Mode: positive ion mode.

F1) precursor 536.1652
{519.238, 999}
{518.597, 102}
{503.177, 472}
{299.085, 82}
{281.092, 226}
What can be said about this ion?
Reads as siloxane background ion. A better scan would help confirm this. Retention 3345 s.

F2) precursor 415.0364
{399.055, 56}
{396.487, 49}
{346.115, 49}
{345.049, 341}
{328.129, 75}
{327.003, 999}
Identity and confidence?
Reads as inorganic or metal-containing ion. A better scan would help confirm this. Retention 3347 s.

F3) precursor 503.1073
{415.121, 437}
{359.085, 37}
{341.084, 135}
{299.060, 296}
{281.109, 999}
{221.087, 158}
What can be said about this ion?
Reads as siloxane background ion. A better scan would help confirm this. Retention 3348 s.

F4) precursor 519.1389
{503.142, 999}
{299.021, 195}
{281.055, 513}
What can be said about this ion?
Reads as siloxane background ion. A better scan would help confirm this. Retention 3353 s.

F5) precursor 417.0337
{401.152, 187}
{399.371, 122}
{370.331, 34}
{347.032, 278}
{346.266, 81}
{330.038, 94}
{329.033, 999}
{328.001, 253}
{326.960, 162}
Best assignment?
Reads as inorganic or metal-containing ion. A better scan would help confirm this. Retention 3353 s.

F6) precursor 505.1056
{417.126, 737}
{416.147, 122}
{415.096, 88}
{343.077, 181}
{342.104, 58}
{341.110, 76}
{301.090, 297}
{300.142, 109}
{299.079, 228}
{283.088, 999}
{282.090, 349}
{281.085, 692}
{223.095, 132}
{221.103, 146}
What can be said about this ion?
Reads as siloxane background ion. A better scan would help confirm this. Retention 3353 s.

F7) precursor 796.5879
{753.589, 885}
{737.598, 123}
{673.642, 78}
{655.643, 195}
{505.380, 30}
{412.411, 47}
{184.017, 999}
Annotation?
Tentative composition C45H83NO8P+. Retention 3363 s.

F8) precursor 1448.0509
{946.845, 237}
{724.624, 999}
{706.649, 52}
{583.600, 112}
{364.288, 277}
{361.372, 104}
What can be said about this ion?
Composition C82H149N2O14P2+; not identified further. Another ion of the same compound would help confirm this. Much of the strong signal is not assigned to this ion. Retention 3375 s.

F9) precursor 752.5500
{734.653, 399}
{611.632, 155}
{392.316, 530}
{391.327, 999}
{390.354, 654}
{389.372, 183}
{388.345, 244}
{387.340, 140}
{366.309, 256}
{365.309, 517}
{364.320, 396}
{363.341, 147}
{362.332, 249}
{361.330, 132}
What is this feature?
Tentative composition C43H77NO7P+. What was isolated is the M+2 isotope of that ion. Retention 3385 s.

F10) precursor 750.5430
{732.608, 199}
{609.586, 75}
{390.315, 999}
{387.327, 271} (C26H43O2+)
{364.293, 580}
{361.318, 230}
Best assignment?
Composition C43H77NO7P+; not identified further. Likely class: Glycerophospholipids. A better scan would help confirm this. Retention 3392 s.

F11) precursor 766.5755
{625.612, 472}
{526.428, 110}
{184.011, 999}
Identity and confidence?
Tentative composition C44H81NO7P+. A better scan would help confirm this. Much of the strong signal is not assigned to this ion. Retention 3407 s.

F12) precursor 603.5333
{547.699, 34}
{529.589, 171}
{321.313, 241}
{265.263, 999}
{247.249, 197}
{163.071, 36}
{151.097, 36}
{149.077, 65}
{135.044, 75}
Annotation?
Composition C39H71O4+; not identified further. A better scan would help confirm this. Much of the strong signal is not assigned to this ion. Retention 3437 s.

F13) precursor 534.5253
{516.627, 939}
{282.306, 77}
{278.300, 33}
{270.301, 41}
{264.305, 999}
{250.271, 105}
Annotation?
Composition C35H68NO2+; not identified further. A better scan would help confirm this. Much of the strong signal is not assigned to this ion. Retention 3469 s.

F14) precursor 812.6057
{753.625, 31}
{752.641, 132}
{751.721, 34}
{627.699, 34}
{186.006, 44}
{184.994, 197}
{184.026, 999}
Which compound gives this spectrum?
Tentative composition C46H85NO8P+. What was isolated is the M+2 isotope of that ion. Retention 3470 s.

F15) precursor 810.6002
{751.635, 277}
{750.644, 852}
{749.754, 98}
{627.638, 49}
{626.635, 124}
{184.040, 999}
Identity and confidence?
Ion C46H85NO8P+, likely [M+H]+ of C46H84NO8P; structure open. Retention 3472 s.

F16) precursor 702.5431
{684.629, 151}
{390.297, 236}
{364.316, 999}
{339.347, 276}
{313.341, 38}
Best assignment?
Composition C39H77NO7P+; not identified further. A better scan would help confirm this. Much of the strong signal is not assigned to this ion. Retention 3514 s.

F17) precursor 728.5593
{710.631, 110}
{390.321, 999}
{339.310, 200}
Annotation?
Composition C41H79NO7P+; not identified further. A better scan would help confirm this. Retention 3535 s.

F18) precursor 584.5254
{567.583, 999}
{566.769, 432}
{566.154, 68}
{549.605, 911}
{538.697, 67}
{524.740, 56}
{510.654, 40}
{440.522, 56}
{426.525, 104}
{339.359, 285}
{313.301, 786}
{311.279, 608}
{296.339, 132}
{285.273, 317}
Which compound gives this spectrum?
Tentative composition C35H70NO5+. Much of the strong signal is not assigned to this ion. Retention 3537 s.

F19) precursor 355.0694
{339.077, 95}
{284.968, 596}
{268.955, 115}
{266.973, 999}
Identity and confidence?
Reads as inorganic or metal-containing ion. Retention 3540 s.

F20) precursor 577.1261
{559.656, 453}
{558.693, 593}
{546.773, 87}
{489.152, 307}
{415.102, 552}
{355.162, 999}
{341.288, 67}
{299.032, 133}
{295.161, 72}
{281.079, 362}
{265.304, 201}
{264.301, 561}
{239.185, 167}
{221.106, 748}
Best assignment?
Reads as siloxane background ion. A better scan would help confirm this. Retention 3541 s.

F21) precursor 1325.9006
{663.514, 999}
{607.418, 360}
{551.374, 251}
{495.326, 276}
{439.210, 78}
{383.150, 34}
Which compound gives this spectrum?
Composition C84H127O8P2+; not identified further. Another ion of the same compound would help confirm this. Much of the strong signal is not assigned to this ion. Retention 3556 s.

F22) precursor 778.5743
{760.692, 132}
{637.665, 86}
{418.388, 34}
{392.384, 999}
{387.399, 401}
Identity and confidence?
Composition C45H81NO7P+; not identified further. A better scan would help confirm this. Much of the strong signal is not assigned to this ion. Retention 3569 s.

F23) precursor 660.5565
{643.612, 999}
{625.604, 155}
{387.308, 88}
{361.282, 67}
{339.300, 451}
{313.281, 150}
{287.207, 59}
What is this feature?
Composition C41H74NO5+; not identified further. A better scan would help confirm this. Much of the strong signal is not assigned to this ion. Retention 3581 s.

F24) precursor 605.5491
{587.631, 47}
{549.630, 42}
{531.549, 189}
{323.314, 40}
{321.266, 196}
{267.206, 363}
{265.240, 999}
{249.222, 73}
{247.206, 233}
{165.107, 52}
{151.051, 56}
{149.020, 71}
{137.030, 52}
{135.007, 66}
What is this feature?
Composition C39H73O4+; not identified further. A better scan would help confirm this. Retention 3590 s.

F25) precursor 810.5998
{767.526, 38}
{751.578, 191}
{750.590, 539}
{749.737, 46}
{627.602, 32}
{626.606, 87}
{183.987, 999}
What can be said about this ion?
Tentative composition C46H85NO8P+. Retention 3594 s.

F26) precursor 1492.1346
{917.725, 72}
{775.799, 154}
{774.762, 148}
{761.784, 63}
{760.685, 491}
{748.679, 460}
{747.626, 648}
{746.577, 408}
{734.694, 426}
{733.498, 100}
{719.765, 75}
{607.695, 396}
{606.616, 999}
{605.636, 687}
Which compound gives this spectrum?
Tentative composition C82H161N2O16P2+. Another ion of the same compound would help confirm this. Much of the strong signal is not assigned to this ion. Retention 3602 s.

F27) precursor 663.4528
{607.391, 212} (C38H56O4P+ (loss of C4H8))
{551.329, 745} (C34H48O4P+)
{495.266, 999} (C30H40O4P+)
{439.203, 137} (C26H32O4P+)
What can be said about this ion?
Likely Tris(2,4-di-tert-butylphenyl)phosphate, CC(C)(C)c1ccc(OP(=O)(Oc2ccc(C(C)(C)C)cc2C(C)(C)C)Oc2ccc(C(C)(C)C)cc2C(C)(C)C)c(C(C)(C)C)c1 (C42H63O4P, [M+H]+). Likely class: Organic phosphoric acids and derivatives. Retention 3608 s.
Chance of each structure for C42H63O4P [M+H]+: Tris(2,4-di-tert-butylphenyl)phosphate, CC(C)(C)c1ccc(OP(=O)(Oc2ccc(C(C)(C)C)cc2C(C)(C)C)Oc2ccc(C(C)(C)C)cc2C(C)(C)C)c(C(C)(C)C)c1: 80% | tris(3,5-ditert-butylphenyl) phosphate, CC(C)(C)c1cc(OP(=O)(Oc2cc(C(C)(C)C)cc(C(C)(C)C)c2)Oc2cc(C(C)(C)C)cc(C(C)(C)C)c2)cc(C(C)(C)C)c1: 4% | not listed: 16%

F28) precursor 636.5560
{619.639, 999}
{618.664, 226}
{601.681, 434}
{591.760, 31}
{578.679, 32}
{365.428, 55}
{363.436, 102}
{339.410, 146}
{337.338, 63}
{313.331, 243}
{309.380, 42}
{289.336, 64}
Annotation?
Tentative composition C39H74NO5+. Much of the strong signal is not assigned to this ion. Retention 3643 s.

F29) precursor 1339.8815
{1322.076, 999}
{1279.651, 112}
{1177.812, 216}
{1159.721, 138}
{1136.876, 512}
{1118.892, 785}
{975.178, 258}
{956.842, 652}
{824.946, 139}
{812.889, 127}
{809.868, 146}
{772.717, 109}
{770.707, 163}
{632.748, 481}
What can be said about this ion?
Tentative composition C68H127N2O23+. Another ion of the same compound would help confirm this. Retention 3654 s.

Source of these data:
Species: Homo sapiens
Acquired on: LTQ Orbitrap Velos
Study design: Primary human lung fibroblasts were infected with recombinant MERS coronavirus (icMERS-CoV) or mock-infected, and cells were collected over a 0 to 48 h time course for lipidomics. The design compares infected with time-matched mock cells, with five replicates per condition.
Sample: time: 12 h; material: primary lung fibroblasts; method: lipidomics LC-MS/MS, positive mode, HSS T3, LTQ Orbitrap Velos; treatment: icMERS-CoV infection
Project: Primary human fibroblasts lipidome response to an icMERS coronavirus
